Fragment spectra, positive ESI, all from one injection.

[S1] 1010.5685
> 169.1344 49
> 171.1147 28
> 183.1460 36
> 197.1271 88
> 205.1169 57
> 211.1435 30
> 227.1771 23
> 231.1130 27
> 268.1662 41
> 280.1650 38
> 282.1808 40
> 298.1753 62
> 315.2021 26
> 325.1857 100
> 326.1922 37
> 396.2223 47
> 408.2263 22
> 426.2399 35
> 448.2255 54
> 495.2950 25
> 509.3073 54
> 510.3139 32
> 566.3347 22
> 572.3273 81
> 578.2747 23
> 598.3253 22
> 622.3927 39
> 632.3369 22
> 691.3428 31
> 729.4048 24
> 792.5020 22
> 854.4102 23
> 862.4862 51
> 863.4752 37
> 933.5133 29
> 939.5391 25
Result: Small ions: 169.1344 C9H17N2O+. No confident formula. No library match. Eluted at 4.6 min.

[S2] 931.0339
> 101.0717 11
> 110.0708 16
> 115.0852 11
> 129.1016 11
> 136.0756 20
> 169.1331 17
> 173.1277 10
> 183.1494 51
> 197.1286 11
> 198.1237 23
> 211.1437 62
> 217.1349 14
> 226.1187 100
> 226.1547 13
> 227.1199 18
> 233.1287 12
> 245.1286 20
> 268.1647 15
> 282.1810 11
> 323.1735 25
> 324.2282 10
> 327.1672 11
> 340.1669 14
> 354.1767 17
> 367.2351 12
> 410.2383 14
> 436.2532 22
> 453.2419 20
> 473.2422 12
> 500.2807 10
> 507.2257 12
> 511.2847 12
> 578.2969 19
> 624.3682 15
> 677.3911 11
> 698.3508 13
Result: Small ions: 136.0756 C8H10NO+, 110.0708 C5H8N3+, 101.0717 C4H9N2O+. Often a marker: 136.0756 (tyrosine immonium), 110.0708 (histidine immonium); isomers are possible. No confident formula. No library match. Eluted at 5.0 min.

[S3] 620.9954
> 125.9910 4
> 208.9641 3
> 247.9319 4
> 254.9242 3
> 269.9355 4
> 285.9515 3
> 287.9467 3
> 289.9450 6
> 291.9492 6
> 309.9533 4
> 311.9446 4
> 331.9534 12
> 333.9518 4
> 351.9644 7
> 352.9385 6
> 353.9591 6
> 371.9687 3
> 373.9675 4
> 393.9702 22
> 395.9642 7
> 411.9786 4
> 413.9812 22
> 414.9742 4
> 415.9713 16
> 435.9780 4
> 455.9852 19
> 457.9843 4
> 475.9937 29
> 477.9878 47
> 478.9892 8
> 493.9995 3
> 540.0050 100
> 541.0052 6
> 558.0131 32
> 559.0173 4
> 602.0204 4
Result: Reads as inorganic or metal-containing ion. Eluted at 3.1 min.

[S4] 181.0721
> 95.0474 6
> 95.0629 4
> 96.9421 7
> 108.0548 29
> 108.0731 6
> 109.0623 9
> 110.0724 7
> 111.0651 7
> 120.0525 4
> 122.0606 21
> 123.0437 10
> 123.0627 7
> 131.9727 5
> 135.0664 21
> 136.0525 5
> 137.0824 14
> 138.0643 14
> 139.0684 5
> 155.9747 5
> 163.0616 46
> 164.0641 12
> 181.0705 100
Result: [M+H]+ of C7H8N4O2; best candidate, uncertain: Theobromine, Cn1cnc2c1c(=O)[nH]c(=O)n2C. A better scan would help confirm this. Eluted at 0.6 min.
Ranked candidates for C7H8N4O2 [M+H]+: Theobromine, Cn1cnc2c1c(=O)[nH]c(=O)n2C: 0.54 | not listed: 0.46
Peak assignments: 181.0705: C7H9N4O2+ precursor | 163.0616: C7H7N4O+ | 137.0824: C6H9N4+ | 135.0664: C6H7N4+ | 108.0548: C5H6N3+ | 95.0474: C4H5N3+•

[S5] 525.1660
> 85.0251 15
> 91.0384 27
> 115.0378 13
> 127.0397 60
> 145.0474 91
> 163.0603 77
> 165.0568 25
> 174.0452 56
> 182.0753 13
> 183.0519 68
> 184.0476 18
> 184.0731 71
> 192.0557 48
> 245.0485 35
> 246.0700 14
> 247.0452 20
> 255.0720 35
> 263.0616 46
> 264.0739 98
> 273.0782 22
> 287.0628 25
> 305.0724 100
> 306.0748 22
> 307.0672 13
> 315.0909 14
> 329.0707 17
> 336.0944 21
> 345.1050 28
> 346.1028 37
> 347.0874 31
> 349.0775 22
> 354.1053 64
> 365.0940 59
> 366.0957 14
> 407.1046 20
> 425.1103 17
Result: Small ions: 127.0397 C6H7O3+, 91.0384 C3H7O3+. No confident formula. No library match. Eluted at 0.4 min.

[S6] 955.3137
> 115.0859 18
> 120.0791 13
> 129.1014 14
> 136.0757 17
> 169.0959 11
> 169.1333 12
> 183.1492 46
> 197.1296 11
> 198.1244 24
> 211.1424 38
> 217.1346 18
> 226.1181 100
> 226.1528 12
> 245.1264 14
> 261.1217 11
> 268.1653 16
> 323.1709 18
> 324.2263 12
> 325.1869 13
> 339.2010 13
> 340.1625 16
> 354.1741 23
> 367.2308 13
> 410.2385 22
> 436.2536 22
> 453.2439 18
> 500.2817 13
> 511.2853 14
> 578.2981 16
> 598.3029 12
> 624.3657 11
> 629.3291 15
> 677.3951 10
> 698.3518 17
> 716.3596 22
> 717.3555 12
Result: Small ions: 136.0757 C8H10NO+, 115.0859 C5H11N2O+. Often a marker: 136.0757 (tyrosine immonium); isomers are possible. No confident formula. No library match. Eluted at 4.9 min.

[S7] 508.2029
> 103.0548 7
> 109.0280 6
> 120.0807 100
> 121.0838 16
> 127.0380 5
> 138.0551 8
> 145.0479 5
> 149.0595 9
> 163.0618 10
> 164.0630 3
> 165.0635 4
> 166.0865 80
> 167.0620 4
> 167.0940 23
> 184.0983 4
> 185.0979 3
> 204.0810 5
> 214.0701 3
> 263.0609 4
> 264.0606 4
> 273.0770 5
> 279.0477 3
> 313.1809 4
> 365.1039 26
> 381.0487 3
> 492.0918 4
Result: Small ions: 138.0551 C7H8NO2+, 120.0807 C8H10N+, 103.0548 C8H7+. Often a marker: 120.0807 (phenylalanine immonium); isomers are possible. No confident formula. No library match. Eluted at 0.5 min.

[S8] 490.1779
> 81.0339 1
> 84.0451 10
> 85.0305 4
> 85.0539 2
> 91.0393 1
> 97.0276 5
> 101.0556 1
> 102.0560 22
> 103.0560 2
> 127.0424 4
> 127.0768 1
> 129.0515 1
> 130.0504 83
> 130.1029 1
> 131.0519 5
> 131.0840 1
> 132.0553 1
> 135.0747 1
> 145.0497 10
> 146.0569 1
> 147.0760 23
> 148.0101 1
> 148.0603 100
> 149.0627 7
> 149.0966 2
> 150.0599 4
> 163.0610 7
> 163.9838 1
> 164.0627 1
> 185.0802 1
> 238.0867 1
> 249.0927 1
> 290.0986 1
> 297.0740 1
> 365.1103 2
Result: Probably not a sample metabolite as such: magnesium adduct ion, MgC17H30N4O11+. Eluted at 0.3 min.

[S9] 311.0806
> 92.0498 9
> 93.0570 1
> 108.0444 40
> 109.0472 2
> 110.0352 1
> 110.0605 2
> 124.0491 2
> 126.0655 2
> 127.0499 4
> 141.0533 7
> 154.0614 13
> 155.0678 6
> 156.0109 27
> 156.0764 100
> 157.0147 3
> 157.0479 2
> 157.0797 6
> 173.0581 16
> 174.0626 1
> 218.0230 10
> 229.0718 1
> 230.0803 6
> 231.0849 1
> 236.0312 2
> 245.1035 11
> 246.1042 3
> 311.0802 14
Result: [M+H]+ of C12H14N4O4S, probably Sulfadimethoxine, COc1cc(NS(=O)(=O)c2ccc(N)cc2)nc(OC)n1. Class: Benzene and substituted derivatives. Eluted at 3.9 min.
Ranked candidates for C12H14N4O4S [M+H]+: Sulfadimethoxine, COc1cc(NS(=O)(=O)c2ccc(N)cc2)nc(OC)n1: 0.79 | sulphamoprine, COc1cc(OC)nc(NS(=O)(=O)c2ccc(N)cc2)n1: 0.09 | Sulfadoxine, COc1ncnc(NS(=O)(=O)c2ccc(N)cc2)c1OC: 0.05 | not listed: 0.07
Peak assignments: 311.0802: C12H15N4O4S+ precursor | 245.1035: C12H13N4O2+ | 218.0230: C6H8N3O4S+ (*S(=O)(=O)Nc1cc(OC)nc(OC)n1) | 173.0581: C9H7N3O+• | 156.0764: C6H10N3O2+ (*Nc1cc(OC)nc(OC)n1) | 156.0109: C6H6NO2S+ (*S(=O)(=O)c1ccc(N)cc1) | 154.0614: C6H8N3O2+ (*Nc1cc(OC)nc(OC)n1) | 108.0444: C6H6NO+ | 92.0498: C6H6N+ (*c1ccc(N)cc1)

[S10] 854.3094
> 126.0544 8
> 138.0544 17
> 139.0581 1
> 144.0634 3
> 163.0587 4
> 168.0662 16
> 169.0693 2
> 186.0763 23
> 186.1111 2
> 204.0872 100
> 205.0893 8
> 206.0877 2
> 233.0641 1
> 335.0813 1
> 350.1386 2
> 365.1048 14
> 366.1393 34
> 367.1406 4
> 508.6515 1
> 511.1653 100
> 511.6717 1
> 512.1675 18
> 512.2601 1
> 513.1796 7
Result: [M+H]+ of C32H55NO25; probably Glycan LNFP I, CC(=O)NC1C(OC2C(O)C(CO)OC(OC3C(CO)OC(O)C(O)C3O)C2O)OC(CO)C(O)C1OC1OC(CO)C(O)C(O)C1OC1OC(C)C(O)C(O)C1O or a near isomer. Class: Organooxygen compounds. A better scan would help confirm this. Eluted at 0.5 min.
Ranked candidates for C32H55NO25 [M+H]+: CC(=O)NC1C(OC2C(CO)OC(OC3C(CO)OC(O)C(O)C3O)C(O)C2O)OC(CO)C(OC2OC(CO)C(O)C(O)C2O)C1OC1OC(C)C(O)C(O)C1O: 0.04 | Glycan LNFP III, CC(=O)NC1C(OC2C(O)C(CO)OC(OC3C(CO)OC(O)C(O)C3O)C2O)OC(CO)C(OC2OC(CO)C(O)C(O)C2O)C1OC1OC(C)C(O)C(O)C1O: 0.04 | Glycan LNFP I, CC(=O)NC1C(OC2C(O)C(CO)OC(OC3C(CO)OC(O)C(O)C3O)C2O)OC(CO)C(O)C1OC1OC(CO)C(O)C(O)C1OC1OC(C)C(O)C(O)C1O: 0.04 | Lacto-N-fucopentaose-2, CC(=O)NC1C(OC2C(O)C(CO)OC(OC(C(O)CO)C(O)C(O)C=O)C2O)OC(CO)C(OC2OC(C)C(O)C(O)C2O)C1OC1OC(CO)C(O)C(O)C1O: 0.04 | CC(=O)NC1C(OC2C(O)C(CO)OC(OC3C(CO)OC(O)C(O)C3O)C2O)OC(CO)C(OC2OC(C)C(O)C(O)C2O)C1OC1OC(CO)C(O)C(O)C1O: 0.03 | not listed: 0.81
Peak assignments: 513.1796: C20H33O15+ | 511.1653: C20H31O15+ | 366.1393: C14H24NO10+ | 365.1048: C24H15NO3+• | 204.0872: C8H14NO5+ | 186.0763: C8H12NO4+ | 168.0662: C8H10NO3+ | 138.0544: C7H8NO2+ | 126.0544: C6H8NO2+

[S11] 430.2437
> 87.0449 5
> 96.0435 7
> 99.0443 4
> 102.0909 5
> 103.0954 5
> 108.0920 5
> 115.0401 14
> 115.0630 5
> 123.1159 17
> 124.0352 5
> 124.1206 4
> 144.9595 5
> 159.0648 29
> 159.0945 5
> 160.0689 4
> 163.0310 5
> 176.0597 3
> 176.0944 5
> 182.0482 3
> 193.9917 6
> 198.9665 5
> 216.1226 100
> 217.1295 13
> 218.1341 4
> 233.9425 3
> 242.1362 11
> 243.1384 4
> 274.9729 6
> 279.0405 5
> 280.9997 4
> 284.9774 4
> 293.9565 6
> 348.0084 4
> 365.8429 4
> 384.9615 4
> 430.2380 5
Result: Tentative composition C21H36NO8+. A better scan would help confirm this. Eluted at 3.4 min.
Peak assignments: 216.1226: C10H18NO4+ | 159.0648: C7H11O4+ | 123.1159: C9H15+ | 102.0909: C5H12NO+ | 99.0443: C5H7O2+ | 96.0435: C5H6NO+ | 87.0449: C4H7O2+

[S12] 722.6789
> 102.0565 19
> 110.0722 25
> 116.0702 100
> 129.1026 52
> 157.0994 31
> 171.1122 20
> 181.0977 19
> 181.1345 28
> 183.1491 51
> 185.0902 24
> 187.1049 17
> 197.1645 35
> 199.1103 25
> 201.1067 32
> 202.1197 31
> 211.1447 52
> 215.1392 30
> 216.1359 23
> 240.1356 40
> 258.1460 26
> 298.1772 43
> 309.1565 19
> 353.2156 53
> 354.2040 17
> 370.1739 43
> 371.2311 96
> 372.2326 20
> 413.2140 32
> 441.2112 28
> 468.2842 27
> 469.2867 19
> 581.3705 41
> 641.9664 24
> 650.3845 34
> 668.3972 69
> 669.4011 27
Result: Small ions: 129.1026 C6H13N2O+, 116.0702 C5H10NO2+. No confident formula. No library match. Eluted at 3.4 min.

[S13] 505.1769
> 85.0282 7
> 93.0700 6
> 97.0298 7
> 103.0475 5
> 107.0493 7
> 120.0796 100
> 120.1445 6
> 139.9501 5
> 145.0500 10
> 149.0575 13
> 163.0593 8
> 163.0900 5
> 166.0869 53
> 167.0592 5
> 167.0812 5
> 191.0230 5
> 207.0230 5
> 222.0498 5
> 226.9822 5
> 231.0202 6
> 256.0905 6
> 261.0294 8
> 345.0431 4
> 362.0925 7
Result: Small ions: 166.0869 C9H12NO2+, 107.0493 C7H7O+, 93.0700 C7H9+, 85.0282 C4H5O2+. No confident formula. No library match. Eluted at 0.5 min.

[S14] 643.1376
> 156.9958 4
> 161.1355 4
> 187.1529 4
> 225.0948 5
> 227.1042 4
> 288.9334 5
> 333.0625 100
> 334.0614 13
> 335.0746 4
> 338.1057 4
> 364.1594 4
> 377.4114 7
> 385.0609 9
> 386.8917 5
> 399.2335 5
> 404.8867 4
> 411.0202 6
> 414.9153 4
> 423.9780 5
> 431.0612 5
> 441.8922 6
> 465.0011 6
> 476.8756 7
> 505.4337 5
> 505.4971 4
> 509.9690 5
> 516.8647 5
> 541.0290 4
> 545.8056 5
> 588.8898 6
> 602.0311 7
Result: Tentative composition C24H28N8NaO8S2+. A better scan would help confirm this. Eluted at 3.9 min.
Peak assignments: 541.0290: C18H14N8NaO7S2+ | 161.1355: C9H21S+

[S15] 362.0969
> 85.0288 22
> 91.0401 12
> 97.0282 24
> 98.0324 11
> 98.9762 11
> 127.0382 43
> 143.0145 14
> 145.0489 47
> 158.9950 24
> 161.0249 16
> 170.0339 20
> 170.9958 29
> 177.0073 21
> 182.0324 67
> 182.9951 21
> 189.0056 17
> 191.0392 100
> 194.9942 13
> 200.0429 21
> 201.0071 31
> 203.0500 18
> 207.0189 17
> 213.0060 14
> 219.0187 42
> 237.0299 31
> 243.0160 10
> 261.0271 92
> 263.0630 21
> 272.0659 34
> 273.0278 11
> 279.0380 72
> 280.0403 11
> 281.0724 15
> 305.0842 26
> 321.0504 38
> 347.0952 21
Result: Neutral losses: C6H10O5 to 200.0429, C6H12O6 to 182.0324. Small ions: 85.0288 C4H5O2+. No confident formula. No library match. Eluted at 0.4 min.

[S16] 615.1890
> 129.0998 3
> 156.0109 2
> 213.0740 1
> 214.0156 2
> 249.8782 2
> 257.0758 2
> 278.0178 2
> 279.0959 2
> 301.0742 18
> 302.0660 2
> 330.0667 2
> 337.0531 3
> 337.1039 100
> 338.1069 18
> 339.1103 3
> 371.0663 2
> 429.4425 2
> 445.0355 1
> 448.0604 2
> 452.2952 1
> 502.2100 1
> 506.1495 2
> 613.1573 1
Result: No confident formula. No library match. Eluted at 2.6 min.

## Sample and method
Source: Homo sapiens
Mass spectrometer: maXis
Extract: methanol-water (4:1)
Clinical group: healthy
Method: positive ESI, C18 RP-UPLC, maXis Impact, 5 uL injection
Material: breast milk
MassIVE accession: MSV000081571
